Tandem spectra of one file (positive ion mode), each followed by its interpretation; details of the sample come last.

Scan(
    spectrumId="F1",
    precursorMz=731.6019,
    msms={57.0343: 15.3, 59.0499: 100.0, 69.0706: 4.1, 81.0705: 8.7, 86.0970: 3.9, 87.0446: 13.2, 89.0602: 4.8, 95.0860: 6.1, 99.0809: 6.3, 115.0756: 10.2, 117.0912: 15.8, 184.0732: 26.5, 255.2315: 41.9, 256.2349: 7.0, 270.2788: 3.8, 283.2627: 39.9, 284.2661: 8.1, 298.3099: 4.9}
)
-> Small ions: 117.0912 C6H13O2+, 115.0756 C6H11O2+, 99.0809 C6H11O+, 95.0860 C7H11+, 87.0446 C4H7O2+, 81.0705 C6H9+, 59.0499 C3H7O+, 57.0343 C3H5O+. No confident formula. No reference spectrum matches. RT = 57.4 min

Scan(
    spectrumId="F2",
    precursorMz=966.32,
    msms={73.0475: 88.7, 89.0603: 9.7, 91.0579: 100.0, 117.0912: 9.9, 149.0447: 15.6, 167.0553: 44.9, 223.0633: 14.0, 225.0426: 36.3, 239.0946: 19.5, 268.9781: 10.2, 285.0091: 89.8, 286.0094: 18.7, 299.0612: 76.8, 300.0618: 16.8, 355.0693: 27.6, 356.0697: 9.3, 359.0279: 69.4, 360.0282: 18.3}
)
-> Likely siloxane background ion. Confidence 0.95. RT = 57.4 min

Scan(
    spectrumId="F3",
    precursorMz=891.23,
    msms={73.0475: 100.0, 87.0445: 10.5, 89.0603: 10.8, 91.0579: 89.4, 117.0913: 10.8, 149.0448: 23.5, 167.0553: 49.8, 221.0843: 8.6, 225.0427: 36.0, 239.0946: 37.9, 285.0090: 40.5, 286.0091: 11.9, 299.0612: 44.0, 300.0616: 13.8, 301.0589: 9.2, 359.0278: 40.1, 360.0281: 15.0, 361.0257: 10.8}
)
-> Likely siloxane background ion. Confidence 0.95. RT = 57.4 min

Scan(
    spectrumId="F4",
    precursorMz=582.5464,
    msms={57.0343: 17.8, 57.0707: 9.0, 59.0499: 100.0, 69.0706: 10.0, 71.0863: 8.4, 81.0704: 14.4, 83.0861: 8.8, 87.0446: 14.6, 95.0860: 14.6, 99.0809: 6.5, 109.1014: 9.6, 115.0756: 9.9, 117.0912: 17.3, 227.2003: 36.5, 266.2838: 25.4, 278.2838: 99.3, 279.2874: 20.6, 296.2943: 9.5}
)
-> Small ions: 115.0756 C6H11O2+, 109.1014 C8H13+, 99.0809 C6H11O+, 95.0860 C7H11+, 87.0446 C4H7O2+, 83.0861 C6H11+, 81.0704 C6H9+, 71.0863 C5H11+, 69.0706 C5H9+, 59.0499 C3H7O+, 57.0707 C4H9+, 57.0343 C3H5O+. No confident formula. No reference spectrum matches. RT = 57.5 min

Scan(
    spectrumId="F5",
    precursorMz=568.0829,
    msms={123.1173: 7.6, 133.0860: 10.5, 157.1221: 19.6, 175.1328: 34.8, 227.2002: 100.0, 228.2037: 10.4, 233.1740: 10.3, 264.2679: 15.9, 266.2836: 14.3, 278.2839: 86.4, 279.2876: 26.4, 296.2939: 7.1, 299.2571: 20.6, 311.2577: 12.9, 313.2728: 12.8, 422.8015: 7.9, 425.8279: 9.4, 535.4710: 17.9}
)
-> Small ions: 123.1173 C9H15+. No confident formula. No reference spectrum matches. RT = 57.5 min

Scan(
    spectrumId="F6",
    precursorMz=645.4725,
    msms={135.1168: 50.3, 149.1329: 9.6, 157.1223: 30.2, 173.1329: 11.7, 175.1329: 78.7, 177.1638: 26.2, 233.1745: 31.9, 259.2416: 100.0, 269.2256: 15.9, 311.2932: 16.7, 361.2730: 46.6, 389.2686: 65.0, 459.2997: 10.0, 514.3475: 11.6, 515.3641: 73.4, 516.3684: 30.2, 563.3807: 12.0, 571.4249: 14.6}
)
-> Small ions: 173.1329 C13H17+, 149.1329 C11H17+, 135.1168 C10H15+. No confident formula. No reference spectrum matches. RT = 57.6 min

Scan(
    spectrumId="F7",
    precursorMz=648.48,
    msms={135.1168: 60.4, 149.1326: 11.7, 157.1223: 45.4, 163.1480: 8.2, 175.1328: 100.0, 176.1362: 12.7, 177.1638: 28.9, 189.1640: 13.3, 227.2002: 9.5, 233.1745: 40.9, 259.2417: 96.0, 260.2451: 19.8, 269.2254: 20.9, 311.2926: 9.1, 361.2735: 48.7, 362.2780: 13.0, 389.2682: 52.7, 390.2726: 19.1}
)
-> Small ions: 149.1326 C11H17+, 135.1168 C10H15+. No confident formula. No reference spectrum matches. RT = 57.6 min

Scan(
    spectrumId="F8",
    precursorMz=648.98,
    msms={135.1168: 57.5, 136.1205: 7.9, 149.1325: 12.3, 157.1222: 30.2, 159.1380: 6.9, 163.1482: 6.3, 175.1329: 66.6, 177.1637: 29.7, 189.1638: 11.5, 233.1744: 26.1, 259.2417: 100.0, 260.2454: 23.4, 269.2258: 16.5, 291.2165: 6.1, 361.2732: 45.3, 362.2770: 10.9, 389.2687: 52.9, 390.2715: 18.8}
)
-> Small ions: 163.1482 C12H19+, 149.1325 C11H17+, 135.1168 C10H15+. No confident formula. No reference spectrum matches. RT = 57.6 min

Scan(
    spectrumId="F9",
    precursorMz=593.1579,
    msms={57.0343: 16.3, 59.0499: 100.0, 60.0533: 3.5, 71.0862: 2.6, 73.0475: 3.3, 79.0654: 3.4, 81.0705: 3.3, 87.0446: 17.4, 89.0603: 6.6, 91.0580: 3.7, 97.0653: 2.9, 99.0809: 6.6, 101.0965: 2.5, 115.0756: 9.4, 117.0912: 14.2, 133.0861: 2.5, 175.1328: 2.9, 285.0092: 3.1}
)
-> Small ions: 115.0756 C6H11O2+, 99.0809 C6H11O+, 89.0603 C4H9O2+, 87.0446 C4H7O2+, 59.0499 C3H7O+, 57.0343 C3H5O+. No confident formula. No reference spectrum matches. RT = 57.7 min

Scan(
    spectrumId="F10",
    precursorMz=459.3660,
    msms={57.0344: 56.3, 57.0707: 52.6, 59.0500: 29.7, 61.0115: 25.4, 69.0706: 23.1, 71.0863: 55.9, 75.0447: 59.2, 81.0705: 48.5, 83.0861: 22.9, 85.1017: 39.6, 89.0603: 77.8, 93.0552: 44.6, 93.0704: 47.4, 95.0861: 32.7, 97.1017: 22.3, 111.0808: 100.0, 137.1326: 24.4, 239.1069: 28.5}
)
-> Small ions: 137.1326 C10H17+, 111.0808 C7H11O+, 97.1017 C7H13+, 95.0861 C7H11+, 93.0704 C7H9+, 93.0552 C3H9O3+, 89.0603 C4H9O2+, 85.1017 C6H13+, 83.0861 C6H11+, 81.0705 C6H9+, 75.0447 C3H7O2+, 71.0863 C5H11+, 69.0706 C5H9+, 59.0500 C3H7O+, 57.0707 C4H9+, 57.0344 C3H5O+. Possible markers: 89.0603 (polyethylene glycol unit). No confident formula. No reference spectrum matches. RT = 57.7 min

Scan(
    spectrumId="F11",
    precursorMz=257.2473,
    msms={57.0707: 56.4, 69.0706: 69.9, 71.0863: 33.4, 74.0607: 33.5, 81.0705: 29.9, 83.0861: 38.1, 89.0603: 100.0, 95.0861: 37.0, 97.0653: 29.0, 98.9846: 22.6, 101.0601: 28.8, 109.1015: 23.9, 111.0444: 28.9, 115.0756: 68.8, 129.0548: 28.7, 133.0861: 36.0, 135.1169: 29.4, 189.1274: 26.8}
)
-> Small ions: 115.0756 C6H11O2+, 101.0601 C5H9O2+, 89.0603 C4H9O2+, 83.0861 C6H11+, 71.0863 C5H11+, 69.0706 C5H9+, 57.0707 C4H9+. Possible markers: 89.0603 (polyethylene glycol unit). No confident formula. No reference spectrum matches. RT = 57.8 min

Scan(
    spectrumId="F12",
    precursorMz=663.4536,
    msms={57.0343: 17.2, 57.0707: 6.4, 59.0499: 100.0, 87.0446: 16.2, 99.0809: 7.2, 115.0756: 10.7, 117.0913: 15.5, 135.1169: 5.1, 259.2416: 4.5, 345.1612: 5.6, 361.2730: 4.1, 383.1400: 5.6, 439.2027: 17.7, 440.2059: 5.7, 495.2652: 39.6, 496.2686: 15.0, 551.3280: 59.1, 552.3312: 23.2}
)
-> Small ions: 135.1169 C10H15+, 117.0913 C6H13O2+, 115.0756 C6H11O2+, 99.0809 C6H11O+, 87.0446 C4H7O2+, 59.0499 C3H7O+, 57.0707 C4H9+, 57.0343 C3H5O+. No confident formula. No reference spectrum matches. RT = 57.8 min

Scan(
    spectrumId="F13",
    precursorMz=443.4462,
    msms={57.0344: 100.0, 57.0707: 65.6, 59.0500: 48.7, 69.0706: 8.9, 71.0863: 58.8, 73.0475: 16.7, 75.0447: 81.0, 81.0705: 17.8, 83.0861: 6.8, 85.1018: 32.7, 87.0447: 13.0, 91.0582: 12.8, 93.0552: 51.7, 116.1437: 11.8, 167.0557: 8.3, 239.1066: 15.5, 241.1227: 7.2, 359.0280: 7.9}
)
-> Small ions: 116.1437 C7H18N+, 93.0552 C3H9O3+, 87.0447 C4H7O2+, 85.1018 C6H13+, 83.0861 C6H11+, 81.0705 C6H9+, 75.0447 C3H7O2+, 71.0863 C5H11+, 69.0706 C5H9+, 59.0500 C3H7O+, 57.0707 C4H9+, 57.0344 C3H5O+. No confident formula. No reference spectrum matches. RT = 57.8 min

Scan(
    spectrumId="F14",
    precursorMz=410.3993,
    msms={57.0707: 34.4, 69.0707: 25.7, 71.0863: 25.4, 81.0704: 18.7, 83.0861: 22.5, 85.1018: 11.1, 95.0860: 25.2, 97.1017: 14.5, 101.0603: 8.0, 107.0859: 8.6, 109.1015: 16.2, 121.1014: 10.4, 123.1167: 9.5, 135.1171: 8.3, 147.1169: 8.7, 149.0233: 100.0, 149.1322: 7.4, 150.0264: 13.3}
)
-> Small ions: 147.1169 C11H15+, 135.1171 C10H15+, 121.1014 C9H13+, 109.1015 C8H13+, 107.0859 C8H11+, 101.0603 C5H9O2+, 97.1017 C7H13+, 95.0860 C7H11+, 85.1018 C6H13+, 83.0861 C6H11+, 81.0704 C6H9+, 71.0863 C5H11+, 69.0707 C5H9+, 57.0707 C4H9+. No confident formula. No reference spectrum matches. RT = 57.8 min

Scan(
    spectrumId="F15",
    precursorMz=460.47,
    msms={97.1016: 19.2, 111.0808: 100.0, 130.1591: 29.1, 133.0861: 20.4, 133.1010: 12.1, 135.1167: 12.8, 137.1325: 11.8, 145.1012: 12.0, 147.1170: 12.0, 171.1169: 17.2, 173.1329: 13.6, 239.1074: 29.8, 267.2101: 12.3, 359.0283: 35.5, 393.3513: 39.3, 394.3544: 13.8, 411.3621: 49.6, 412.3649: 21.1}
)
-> Small ions: 173.1329 C13H17+, 171.1169 C13H15+, 147.1170 C11H15+, 145.1012 C11H13+, 137.1325 C10H17+, 130.1591 C8H20N+, 111.0808 C7H11O+, 97.1016 C7H13+. No confident formula. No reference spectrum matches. RT = 57.8 min

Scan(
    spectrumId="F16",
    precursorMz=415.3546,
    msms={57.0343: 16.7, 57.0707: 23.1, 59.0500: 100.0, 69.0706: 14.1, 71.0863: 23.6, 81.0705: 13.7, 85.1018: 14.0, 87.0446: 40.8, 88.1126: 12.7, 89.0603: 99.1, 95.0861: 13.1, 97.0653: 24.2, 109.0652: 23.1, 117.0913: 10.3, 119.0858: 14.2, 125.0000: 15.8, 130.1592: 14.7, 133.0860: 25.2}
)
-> Small ions: 130.1592 C8H20N+, 119.0858 C9H11+, 117.0913 C6H13O2+, 109.0652 C7H9O+, 97.0653 C6H9O+, 95.0861 C7H11+, 89.0603 C4H9O2+, 88.1126 C5H14N+, 87.0446 C4H7O2+, 85.1018 C6H13+, 81.0705 C6H9+, 71.0863 C5H11+, 69.0706 C5H9+, 59.0500 C3H7O+, 57.0707 C4H9+, 57.0343 C3H5O+. Possible markers: 89.0603 (polyethylene glycol unit). No confident formula. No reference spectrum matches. RT = 57.9 min

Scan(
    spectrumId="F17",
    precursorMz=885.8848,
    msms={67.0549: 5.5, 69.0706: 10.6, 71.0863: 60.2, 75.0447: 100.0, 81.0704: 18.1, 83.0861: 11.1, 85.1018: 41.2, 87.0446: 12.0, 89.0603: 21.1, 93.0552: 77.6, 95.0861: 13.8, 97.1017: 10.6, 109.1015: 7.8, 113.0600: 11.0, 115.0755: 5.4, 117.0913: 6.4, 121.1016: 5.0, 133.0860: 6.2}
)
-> Small ions: 117.0913 C6H13O2+, 113.0600 C6H9O2+, 109.1015 C8H13+, 97.1017 C7H13+, 95.0861 C7H11+, 93.0552 C3H9O3+, 89.0603 C4H9O2+, 87.0446 C4H7O2+, 85.1018 C6H13+, 83.0861 C6H11+, 81.0704 C6H9+, 75.0447 C3H7O2+, 71.0863 C5H11+, 69.0706 C5H9+, 67.0549 C5H7+. Possible markers: 89.0603 (polyethylene glycol unit). No confident formula. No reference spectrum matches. RT = 57.9 min

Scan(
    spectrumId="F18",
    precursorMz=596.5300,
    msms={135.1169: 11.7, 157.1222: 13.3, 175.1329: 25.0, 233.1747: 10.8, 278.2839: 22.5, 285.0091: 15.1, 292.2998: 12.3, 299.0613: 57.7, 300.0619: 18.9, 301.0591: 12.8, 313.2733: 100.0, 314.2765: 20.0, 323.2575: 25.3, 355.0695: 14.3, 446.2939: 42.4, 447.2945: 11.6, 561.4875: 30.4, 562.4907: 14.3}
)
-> Small ions: 135.1169 C10H15+. No confident formula. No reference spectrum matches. RT = 57.9 min

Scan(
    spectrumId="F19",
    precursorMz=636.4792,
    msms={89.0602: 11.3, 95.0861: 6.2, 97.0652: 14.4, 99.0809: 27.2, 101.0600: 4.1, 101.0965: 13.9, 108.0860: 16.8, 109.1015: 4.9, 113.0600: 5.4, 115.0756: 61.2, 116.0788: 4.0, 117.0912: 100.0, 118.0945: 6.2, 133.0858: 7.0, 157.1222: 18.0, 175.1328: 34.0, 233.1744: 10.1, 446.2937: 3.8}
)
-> Small ions: 115.0756 C6H11O2+, 113.0600 C6H9O2+, 101.0965 C6H13O+, 99.0809 C6H11O+, 97.0652 C6H9O+, 95.0861 C7H11+, 89.0602 C4H9O2+. No confident formula. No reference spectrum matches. RT = 58.0 min

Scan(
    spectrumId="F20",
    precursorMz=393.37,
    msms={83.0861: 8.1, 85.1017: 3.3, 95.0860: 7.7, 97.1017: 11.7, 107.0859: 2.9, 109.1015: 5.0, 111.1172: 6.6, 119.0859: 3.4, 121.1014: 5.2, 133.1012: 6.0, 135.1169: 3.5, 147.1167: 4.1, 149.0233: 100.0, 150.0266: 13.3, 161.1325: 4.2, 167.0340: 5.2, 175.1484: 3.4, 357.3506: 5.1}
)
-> Small ions: 121.1014 C9H13+, 111.1172 C8H15+, 109.1015 C8H13+, 97.1017 C7H13+, 95.0860 C7H11+, 83.0861 C6H11+. No confident formula. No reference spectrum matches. RT = 58.0 min

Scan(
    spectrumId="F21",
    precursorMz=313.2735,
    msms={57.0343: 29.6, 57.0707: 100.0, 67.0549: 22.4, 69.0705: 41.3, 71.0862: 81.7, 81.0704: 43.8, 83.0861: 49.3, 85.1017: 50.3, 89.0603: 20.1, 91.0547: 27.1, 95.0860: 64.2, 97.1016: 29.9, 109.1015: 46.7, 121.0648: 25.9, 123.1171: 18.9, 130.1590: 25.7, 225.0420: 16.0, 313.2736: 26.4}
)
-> Small ions: 123.1171 C9H15+, 109.1015 C8H13+, 97.1016 C7H13+, 95.0860 C7H11+, 91.0547 C7H7+, 89.0603 C4H9O2+, 85.1017 C6H13+, 83.0861 C6H11+, 81.0704 C6H9+, 71.0862 C5H11+, 69.0705 C5H9+, 67.0549 C5H7+, 57.0707 C4H9+, 57.0343 C3H5O+. Possible markers: 91.0547 (benzyl or tropylium), 89.0603 (polyethylene glycol unit). No confident formula. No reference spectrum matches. RT = 58.0 min

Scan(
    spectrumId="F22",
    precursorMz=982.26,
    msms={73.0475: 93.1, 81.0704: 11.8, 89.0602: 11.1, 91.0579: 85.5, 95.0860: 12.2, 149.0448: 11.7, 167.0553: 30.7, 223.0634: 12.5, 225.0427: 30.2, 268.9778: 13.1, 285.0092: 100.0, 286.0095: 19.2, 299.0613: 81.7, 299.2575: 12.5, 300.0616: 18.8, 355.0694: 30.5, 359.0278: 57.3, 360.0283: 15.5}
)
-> Likely siloxane background ion. Confidence 0.95. RT = 58.0 min

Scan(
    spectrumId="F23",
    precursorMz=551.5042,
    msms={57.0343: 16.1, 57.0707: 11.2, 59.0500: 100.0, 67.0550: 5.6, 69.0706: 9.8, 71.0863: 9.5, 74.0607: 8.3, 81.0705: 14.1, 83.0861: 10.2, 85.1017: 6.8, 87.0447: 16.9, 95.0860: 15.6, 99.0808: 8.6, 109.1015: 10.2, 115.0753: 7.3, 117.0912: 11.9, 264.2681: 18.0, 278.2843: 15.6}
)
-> Small ions: 109.1015 C8H13+, 99.0808 C6H11O+, 95.0860 C7H11+, 87.0447 C4H7O2+, 85.1017 C6H13+, 83.0861 C6H11+, 81.0705 C6H9+, 74.0607 C3H8NO+, 71.0863 C5H11+, 69.0706 C5H9+, 67.0550 C5H7+, 59.0500 C3H7O+, 57.0707 C4H9+, 57.0343 C3H5O+. No confident formula. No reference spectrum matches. RT = 58.0 min

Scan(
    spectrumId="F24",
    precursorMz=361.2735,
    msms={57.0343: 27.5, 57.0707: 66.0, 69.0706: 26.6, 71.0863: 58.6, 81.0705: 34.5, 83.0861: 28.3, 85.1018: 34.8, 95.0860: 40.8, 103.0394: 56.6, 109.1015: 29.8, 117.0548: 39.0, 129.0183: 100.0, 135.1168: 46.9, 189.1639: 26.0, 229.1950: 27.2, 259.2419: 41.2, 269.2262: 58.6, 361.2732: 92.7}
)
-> Small ions: 135.1168 C10H15+, 117.0548 C5H9O3+, 109.1015 C8H13+, 103.0394 C4H7O3+, 95.0860 C7H11+, 85.1018 C6H13+, 83.0861 C6H11+, 81.0705 C6H9+, 71.0863 C5H11+, 69.0706 C5H9+, 57.0707 C4H9+, 57.0343 C3H5O+. No confident formula. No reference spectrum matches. RT = 58.0 min

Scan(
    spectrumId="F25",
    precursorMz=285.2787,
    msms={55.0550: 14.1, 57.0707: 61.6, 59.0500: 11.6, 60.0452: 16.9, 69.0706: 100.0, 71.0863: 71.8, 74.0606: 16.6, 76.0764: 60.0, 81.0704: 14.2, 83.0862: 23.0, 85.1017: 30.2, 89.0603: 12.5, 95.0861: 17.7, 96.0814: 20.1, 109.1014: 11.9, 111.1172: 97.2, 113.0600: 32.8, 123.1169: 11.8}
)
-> Small ions: 111.1172 C8H15+, 89.0603 C4H9O2+, 85.1017 C6H13+, 83.0862 C6H11+, 81.0704 C6H9+, 76.0764 C3H10NO+, 74.0606 C3H8NO+, 71.0863 C5H11+, 69.0706 C5H9+, 60.0452 C2H6NO+, 59.0500 C3H7O+, 57.0707 C4H9+, 55.0550 C4H7+. No confident formula. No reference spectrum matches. RT = 58.0 min

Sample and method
Organism or sample type: Theonella swinhoei
Acquired on: Q Exactive
Preparation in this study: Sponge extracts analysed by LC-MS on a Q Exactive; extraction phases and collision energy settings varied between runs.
Dataset: Theonella swinhoei (white chemotype)
